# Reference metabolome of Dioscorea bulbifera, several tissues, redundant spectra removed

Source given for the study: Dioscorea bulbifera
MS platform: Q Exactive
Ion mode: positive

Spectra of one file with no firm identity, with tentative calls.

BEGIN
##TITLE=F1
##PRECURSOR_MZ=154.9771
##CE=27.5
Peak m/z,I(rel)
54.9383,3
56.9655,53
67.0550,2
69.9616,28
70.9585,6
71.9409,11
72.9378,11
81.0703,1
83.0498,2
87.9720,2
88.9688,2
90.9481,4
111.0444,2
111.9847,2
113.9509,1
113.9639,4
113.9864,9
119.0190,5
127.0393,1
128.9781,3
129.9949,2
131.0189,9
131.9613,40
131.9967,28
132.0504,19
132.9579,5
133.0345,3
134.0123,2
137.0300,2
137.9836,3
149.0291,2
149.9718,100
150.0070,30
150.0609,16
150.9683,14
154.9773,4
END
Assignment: Reads as inorganic or metal-containing ion. Estimated probability 0.80.

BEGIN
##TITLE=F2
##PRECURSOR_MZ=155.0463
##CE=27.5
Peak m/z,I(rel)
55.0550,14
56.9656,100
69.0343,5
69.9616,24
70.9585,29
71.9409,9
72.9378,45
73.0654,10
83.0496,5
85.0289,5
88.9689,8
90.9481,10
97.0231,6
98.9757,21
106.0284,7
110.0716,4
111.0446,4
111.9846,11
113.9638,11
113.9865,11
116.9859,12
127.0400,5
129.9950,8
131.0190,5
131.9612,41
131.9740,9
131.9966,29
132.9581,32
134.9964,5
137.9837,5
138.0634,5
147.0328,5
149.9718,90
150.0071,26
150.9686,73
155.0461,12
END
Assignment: Fragments with one fitting formula: 85.0289 C4H5O2+, 73.0654 C4H9O+. Formula: undetermined. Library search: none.

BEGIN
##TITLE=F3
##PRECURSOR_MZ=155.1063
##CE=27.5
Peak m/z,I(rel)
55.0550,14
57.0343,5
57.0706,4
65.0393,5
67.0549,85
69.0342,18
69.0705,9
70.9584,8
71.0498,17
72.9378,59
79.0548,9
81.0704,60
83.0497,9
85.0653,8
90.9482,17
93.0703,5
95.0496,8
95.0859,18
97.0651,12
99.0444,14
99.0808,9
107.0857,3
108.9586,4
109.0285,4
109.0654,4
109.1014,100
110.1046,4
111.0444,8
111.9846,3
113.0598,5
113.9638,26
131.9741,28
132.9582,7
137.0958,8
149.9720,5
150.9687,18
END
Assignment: C9H15O2+; most likely C9H14O2 as [M+H]+. No structure assigned. Estimated probability 0.87.
Peak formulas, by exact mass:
55.0550 C4H7+
57.0343 C3H5O+ (loss of C6H10O)
57.0706 C4H9+ (loss of C5H6O2)
65.0393 C5H5+ (loss of C4H10O2)
67.0549 C5H7+ (loss of C4H8O2)
69.0342 C4H5O+ (loss of C5H10O)
69.0705 C5H9+ (loss of C4H6O2)
71.0498 C4H7O+ (loss of C5H8O)
79.0548 C6H7+ (loss of C3H8O2)
81.0704 C6H9+ (loss of C3H6O2)
83.0497 C5H7O+ (loss of C4H8O)
85.0653 C5H9O+ (loss of C4H6O)
93.0703 C7H9+ (loss of C2H6O2)
95.0496 C6H7O+ (loss of C3H8O)
95.0859 C7H11+ (loss of C2H4O2)
97.0651 C6H9O+ (loss of C3H6O)
99.0444 C5H7O2+ (loss of C4H8)
99.0808 C6H11O+ (loss of C3H4O)
109.1014 C8H13+ (loss of CH2O2)
111.0444 C6H7O2+ (loss of C3H8)
113.0598 C6H9O2+ (loss of C3H6)
137.0958 C9H13O+ (loss of H2O)

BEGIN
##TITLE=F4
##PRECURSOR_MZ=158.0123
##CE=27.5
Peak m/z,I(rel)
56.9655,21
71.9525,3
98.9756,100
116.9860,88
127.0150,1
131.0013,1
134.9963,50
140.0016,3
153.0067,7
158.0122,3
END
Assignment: Reads as calcium adduct ion (CaC4H8NO3+). Estimated probability 0.91.

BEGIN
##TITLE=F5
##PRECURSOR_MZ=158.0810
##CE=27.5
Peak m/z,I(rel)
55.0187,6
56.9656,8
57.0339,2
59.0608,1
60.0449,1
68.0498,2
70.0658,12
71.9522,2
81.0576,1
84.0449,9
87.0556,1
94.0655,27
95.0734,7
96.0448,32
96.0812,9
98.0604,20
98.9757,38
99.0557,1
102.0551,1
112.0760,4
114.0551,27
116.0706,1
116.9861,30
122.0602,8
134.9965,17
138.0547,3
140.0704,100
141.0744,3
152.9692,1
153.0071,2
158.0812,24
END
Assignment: C7H12NO3+; most likely C7H11NO3 as [M+H]+. No structure assigned. Estimated probability 0.76.
Peak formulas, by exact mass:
55.0187 C3H3O+
70.0658 C4H8N+ (loss of C3H4O3)
84.0449 C4H6NO+ (loss of C3H6O2)
94.0655 C6H8N+ (loss of CH2O2 + H2O)
96.0448 C5H6NO+ (loss of C2H6O2)
96.0812 C6H10N+ (loss of CH2O3)
98.0604 C5H8NO+ (loss of C2H4O2)
112.0760 C6H10NO+ (loss of CH2O2)
114.0551 C5H8NO2+ (loss of C2H4O)
122.0602 C7H8NO+ (loss of 2 H2O)
140.0704 C7H10NO2+ (loss of H2O)
158.0812 precursor

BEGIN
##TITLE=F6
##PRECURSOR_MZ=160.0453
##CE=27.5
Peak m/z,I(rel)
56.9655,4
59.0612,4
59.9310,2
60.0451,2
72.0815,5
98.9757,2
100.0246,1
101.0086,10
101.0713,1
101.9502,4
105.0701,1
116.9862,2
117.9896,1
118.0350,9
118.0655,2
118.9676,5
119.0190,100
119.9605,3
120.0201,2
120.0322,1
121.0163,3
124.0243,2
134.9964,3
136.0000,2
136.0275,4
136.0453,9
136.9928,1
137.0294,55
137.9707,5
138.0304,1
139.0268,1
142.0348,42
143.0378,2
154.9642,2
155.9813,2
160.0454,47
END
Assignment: Reads as magnesium adduct ion (MgC4H10NO4+). Estimated probability 0.59.

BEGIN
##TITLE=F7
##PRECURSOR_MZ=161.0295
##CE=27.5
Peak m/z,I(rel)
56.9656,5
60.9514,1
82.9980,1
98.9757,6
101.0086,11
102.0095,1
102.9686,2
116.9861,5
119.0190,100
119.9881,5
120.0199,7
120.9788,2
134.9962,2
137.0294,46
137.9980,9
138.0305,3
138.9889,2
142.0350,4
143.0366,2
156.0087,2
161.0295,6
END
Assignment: Reads as magnesium adduct ion (MgC4H9O5+). Estimated probability 0.83.

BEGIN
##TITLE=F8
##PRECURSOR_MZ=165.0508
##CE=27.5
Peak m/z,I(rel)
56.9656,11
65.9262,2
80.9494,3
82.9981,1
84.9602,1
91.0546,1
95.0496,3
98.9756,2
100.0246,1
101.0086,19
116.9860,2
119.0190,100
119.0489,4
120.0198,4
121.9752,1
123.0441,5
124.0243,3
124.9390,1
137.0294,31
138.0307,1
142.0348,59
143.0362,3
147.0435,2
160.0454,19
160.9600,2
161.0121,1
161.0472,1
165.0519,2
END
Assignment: Reads as magnesium adduct ion (MgC6H9N2O2+). Estimated probability 0.76.

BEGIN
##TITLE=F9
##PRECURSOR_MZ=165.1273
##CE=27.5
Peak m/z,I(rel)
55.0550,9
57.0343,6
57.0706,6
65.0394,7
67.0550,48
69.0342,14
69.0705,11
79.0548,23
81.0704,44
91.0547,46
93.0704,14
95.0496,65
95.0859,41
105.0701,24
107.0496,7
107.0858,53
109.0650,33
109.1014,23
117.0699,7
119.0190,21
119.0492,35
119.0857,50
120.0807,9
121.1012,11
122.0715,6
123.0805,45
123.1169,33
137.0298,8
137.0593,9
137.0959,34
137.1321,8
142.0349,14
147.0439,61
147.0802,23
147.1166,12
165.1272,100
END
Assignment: Precursor loses C2H4 to 137.0959, C3H6 to 123.0805, C2H6O to 119.0857, C4H8 to 109.0650. Fragments with one fitting formula: 147.1166 C11H15+, 137.1321 C10H17+, 137.0959 C9H13O+, 123.1169 C9H15+, 123.0805 C8H11O+, 121.1012 C9H13+, 120.0807 C8H10N+, 119.0857 C9H11+, 109.1014 C8H13+, 109.0650 C7H9O+, 107.0858 C8H11+, 107.0496 C7H7O+, 105.0701 C8H9+, 95.0859 C7H11+, 95.0496 C6H7O+, 93.0704 C7H9+, 91.0547 C7H7+, 81.0704 C6H9+, 79.0548 C6H7+, 69.0705 C5H9+. Formula: undetermined. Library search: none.

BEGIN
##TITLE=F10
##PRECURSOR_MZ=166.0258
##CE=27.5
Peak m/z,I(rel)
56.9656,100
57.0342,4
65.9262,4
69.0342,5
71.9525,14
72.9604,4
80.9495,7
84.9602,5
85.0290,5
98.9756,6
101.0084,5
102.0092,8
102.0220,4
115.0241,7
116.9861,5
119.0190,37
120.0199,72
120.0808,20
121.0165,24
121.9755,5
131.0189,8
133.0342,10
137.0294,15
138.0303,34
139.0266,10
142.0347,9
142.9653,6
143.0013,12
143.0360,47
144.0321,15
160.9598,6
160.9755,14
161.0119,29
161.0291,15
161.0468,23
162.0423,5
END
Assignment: Precursor loses CO to 138.0303, CH2O2 to 120.0199. Formula: undetermined. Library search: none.

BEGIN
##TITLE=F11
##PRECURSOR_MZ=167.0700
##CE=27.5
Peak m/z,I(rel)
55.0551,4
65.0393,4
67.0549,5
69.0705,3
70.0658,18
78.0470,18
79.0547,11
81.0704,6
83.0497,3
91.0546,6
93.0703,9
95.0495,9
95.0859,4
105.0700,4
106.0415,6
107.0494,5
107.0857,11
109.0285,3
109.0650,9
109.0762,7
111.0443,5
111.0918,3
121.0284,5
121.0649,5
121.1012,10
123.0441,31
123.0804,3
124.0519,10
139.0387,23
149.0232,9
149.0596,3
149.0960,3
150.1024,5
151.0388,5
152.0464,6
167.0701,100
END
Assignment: Precursor loses C2H4 to 139.0387, C2H6O to 121.0284, C2H2O3 to 93.0703, C3H2O3 to 81.0704. Fragments with one fitting formula: 139.0387 C7H7O3+, 123.0804 C8H11O+, 123.0441 C7H7O2+, 121.0649 C8H9O+, 111.0443 C6H7O2+, 109.0762 C6H9N2+, 109.0650 C7H9O+, 109.0285 C6H5O2+, 107.0857 C8H11+, 107.0494 C7H7O+, 105.0700 C8H9+, 95.0859 C7H11+, 95.0495 C6H7O+, 93.0703 C7H9+, 91.0546 C7H7+, 83.0497 C5H7O+, 81.0704 C6H9+, 79.0547 C6H7+, 69.0705 C5H9+. Formula: undetermined. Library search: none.

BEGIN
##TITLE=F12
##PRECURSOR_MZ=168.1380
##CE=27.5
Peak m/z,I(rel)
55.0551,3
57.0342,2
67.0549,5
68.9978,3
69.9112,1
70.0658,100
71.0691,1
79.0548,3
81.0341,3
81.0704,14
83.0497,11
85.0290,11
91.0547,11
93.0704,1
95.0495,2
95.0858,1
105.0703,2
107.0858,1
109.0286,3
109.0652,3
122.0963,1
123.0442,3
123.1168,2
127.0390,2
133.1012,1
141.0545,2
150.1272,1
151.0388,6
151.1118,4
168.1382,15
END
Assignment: C10H18NO+; most likely C10H17NO as [M+H]+. No structure assigned. Estimated probability 0.79.
Peak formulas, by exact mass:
67.0549 C5H7+
70.0658 C4H8N+ (loss of C6H10O)
81.0704 C6H9+ (loss of C4H9NO)
83.0497 C5H7O+ (loss of C5H11N)
91.0547 C7H7+ (loss of C3H11NO)
168.1382 precursor

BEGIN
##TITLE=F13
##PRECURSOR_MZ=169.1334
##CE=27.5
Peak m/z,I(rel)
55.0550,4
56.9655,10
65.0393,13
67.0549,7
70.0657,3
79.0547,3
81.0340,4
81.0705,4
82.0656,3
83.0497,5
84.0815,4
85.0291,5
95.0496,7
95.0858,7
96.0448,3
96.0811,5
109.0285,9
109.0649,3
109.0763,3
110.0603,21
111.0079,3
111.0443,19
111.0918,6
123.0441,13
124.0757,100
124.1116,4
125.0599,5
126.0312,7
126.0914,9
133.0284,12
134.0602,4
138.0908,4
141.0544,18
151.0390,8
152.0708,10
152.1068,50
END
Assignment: C9H17N2O+; most likely C9H16N2O as [M+H]+. No structure assigned. Estimated probability 0.85.
Peak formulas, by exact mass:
65.0393 C5H5+
67.0549 C5H7+
81.0340 C5H5O+ (loss of C4H12N2)
81.0705 C6H9+ (loss of C3H8N2O)
83.0497 C5H7O+ (loss of C4H10N2)
95.0496 C6H7O+ (loss of C3H10N2)
95.0858 C7H11+ (loss of C2H6N2O)
96.0811 C6H10N+ (loss of C3H7NO)
110.0603 C6H8NO+ (loss of C3H9N)
111.0918 C6H11N2+ (loss of C3H6O)
124.0757 C7H10NO+ (loss of C2H7N)
126.0914 C7H12NO+ (loss of C2H5N)
152.1068 C9H14NO+ (loss of NH3)

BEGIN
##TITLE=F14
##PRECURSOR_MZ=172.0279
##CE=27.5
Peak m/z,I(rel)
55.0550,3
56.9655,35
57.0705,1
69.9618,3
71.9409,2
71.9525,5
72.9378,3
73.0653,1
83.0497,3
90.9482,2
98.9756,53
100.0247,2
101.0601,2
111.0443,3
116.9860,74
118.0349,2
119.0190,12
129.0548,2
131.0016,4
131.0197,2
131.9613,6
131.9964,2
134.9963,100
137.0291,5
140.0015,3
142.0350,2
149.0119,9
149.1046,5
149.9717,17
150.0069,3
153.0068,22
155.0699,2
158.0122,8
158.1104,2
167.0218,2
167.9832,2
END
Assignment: Reads as calcium adduct ion (CaC5H10NO3+). Estimated probability 0.74.

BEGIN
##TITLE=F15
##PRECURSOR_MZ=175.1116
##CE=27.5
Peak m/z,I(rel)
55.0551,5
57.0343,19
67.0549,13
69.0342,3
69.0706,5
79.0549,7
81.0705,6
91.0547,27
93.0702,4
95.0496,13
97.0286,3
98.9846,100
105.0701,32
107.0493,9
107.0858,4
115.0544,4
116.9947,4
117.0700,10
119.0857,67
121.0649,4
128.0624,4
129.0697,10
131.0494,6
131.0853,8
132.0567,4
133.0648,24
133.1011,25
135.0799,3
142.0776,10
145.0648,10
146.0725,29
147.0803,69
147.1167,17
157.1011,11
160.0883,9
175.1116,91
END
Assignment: Composition C12H15O+; not identified further. Estimated probability 0.99.
Peak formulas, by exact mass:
55.0551 C4H7+
57.0343 C3H5O+
67.0549 C5H7+
69.0706 C5H9+
79.0549 C6H7+ (loss of C6H8O)
81.0705 C6H9+ (loss of C6H6O)
91.0547 C7H7+ (loss of C5H8O)
95.0496 C6H7O+ (loss of C6H8)
105.0701 C8H9+ (loss of C4H6O)
107.0493 C7H7O+ (loss of C5H8)
107.0858 C8H11+ (loss of C4H4O)
117.0700 C9H9+ (loss of C3H6O)
119.0857 C9H11+ (loss of C3H4O)
121.0649 C8H9O+ (loss of C4H6)
129.0697 C10H9+ (loss of C2H6O)
131.0494 C9H7O+ (loss of C3H8)
131.0853 C10H11+ (loss of C2H4O)
133.0648 C9H9O+ (loss of C3H6)
133.1011 C10H13+ (loss of C2H2O)
142.0776 C11H10+•
145.0648 C10H9O+ (loss of C2H6)
146.0725 C10H10O+•
147.0803 C10H11O+ (loss of C2H4)
147.1167 C11H15+ (loss of CO)
157.1011 C12H13+ (loss of H2O)
175.1116 precursor

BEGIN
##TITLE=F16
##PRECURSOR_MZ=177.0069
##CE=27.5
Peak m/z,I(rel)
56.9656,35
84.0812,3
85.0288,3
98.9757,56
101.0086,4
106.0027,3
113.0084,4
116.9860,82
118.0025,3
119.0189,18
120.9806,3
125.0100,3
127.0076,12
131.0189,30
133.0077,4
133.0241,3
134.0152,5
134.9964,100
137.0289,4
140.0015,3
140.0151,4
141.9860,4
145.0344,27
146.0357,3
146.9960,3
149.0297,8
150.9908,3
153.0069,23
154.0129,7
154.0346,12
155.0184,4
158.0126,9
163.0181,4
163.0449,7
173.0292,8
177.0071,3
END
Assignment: Reads as calcium adduct ion (CaC4H9O5+). Estimated probability 0.76.
